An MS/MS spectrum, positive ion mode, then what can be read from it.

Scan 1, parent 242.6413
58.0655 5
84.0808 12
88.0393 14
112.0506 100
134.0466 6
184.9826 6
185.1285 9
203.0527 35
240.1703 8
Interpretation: Formula: undetermined. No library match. Observed at 25 s.

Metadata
Source: Mus musculus
MS platform: Q-Exactive
Preparation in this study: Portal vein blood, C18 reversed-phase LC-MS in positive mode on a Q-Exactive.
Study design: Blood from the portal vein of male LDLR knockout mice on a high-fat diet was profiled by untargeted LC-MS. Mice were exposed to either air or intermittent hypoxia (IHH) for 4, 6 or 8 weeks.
Run details: treatment: air (control); time: 6 weeks; medium: high-fat diet; genotype: LDLR knockout; latitude and longitude as deposited: 32.84 N, 117.26 W; material: portal vein blood; method: C18 reversed-phase, positive mode, Q-Exactive
Project: Mouse Blood Metabolites
